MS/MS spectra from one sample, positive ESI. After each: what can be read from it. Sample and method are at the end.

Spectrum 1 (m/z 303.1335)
58.0657 16
61.0290 39
195.0712 42
195.0915 999 C13H11N2+
207.0907 117
221.1062 20
222.1215 39
224.0948 33
225.1019 65 C14H13N2O+
267.1127 47 C16H15N2O2+
285.1228 828 C16H17N2O3+
285.1523 14
303.1337 315 C16H19N2O4+ precursor
Interpretation: [M+H]+ of C16H18N2O4; best candidate, uncertain: Aspergillspin B, OCC(O)C(O)CC(O)c1nccc2c1[nH]c1ccccc12. RT 46 s.
Ranked candidates for C16H18N2O4 [M+H]+: Aspergillspin B, OCC(O)C(O)CC(O)c1nccc2c1[nH]c1ccccc12 (0.54) | none of these (0.46)

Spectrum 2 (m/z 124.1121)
55.0547 47 C4H7+
68.0500 80 C4H6N+
69.0576 37
70.0657 62 C4H8N+
81.0449 40
83.0606 111
96.0446 52
96.0524 40
97.0768 44
109.0884 116
110.8645 40
124.1120 999 C8H14N+ precursor
Interpretation: Ion C8H14N+, likely [M+H]+ of C8H13N; structure open. RT 49 s.

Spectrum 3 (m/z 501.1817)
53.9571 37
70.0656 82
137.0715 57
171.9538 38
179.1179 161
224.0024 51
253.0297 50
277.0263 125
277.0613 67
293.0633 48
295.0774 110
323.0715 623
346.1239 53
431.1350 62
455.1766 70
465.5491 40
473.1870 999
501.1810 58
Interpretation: Candidate ion formulas, none certain: C23H34ClN2O6S+, score 0.11; C29H26FN2O5+, score 0.10. Precursor loses CO to 473.1870. Low-mass fragments fit 137.0715 C7H9N2O+, 70.0656 C4H8N+. RT 49 s.

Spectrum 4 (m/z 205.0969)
82.0291 25
91.0546 75 C7H7+
103.0544 32
114.0425 77
120.0808 999 C8H10N+
131.0491 99 C9H7O+
132.0806 194 C9H10N+
148.0755 55 C9H10NO+
160.0755 55 C10H10NO+
177.1020 135 C10H13N2O+
205.0968 168 C11H13N2O2+ precursor
Interpretation: Tentatively O=C1CNC(=O)C(Cc2ccccc2)N1 or a related isomer (C11H12N2O2, [M+H]+). RT 49 s.
Ranked candidates for C11H12N2O2 [M+H]+: O=C1CNC(=O)C(Cc2ccccc2)N1 (0.58) | none of these (0.42)

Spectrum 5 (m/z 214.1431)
53.0393 200 C4H5+
56.0500 89 C3H6N+
57.0704 291 C4H9+
70.0655 164 C4H8N+
89.0792 96
95.0494 590 C6H7O+
105.0451 170
112.0759 126 C6H10NO+
130.0862 175 C6H12NO2+
141.0003 999
158.0268 495
160.1126 127 C11H14N+
178.1225 390 C11H16NO+
196.1332 213 C11H18NO2+
214.1424 567 C11H20NO3+ precursor
Interpretation: Tentative composition C11H20NO3+. The call may need more than this one scan. RT 51 s.

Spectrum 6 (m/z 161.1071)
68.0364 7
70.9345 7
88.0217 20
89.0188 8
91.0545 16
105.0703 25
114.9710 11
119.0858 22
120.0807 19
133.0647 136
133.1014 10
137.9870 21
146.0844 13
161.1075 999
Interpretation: Tentative composition C10H13N2+. Another ion of the same compound would help confirm this. RT 52 s.

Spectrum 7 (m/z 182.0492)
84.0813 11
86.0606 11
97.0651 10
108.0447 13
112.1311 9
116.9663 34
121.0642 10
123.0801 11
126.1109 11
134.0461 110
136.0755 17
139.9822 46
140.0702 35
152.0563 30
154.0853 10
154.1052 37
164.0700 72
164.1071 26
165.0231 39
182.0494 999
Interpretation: Tentatively 6-Methylthioguanine, CSc1nc(N)nc2[nH]cnc12 or a related isomer (C6H7N5S, [M+H]+). RT 54 s.

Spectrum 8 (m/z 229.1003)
70.0657 43 C4H8N+
84.0450 28
104.0532 23
125.0710 303 C6H9N2O+
153.0659 33
153.1021 137 C8H13N2O+
181.0969 999 C9H13N2O2+
229.1002 101 C10H17N2O2S+ precursor
Interpretation: Tentatively cyclo(methionylpropyl), CSCCC1NC(=O)C2CCCN2C1=O or a related isomer (C10H16N2O2S, [M+H]+). RT 57 s.
Ranked candidates for C10H16N2O2S [M+H]+: cyclo(methionylpropyl), CSCCC1NC(=O)C2CCCN2C1=O (0.60) | none of these (0.40)

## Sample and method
Sample origin: Streptomyces sp.
MS platform: Q Exactive HF
Study design: Non-targeted metabolomics of extracts from Streptomyces isolates, intended for natural product discovery in a teaching class. Extracts of several isolates are compared with a media blank and a QC mix.
Study: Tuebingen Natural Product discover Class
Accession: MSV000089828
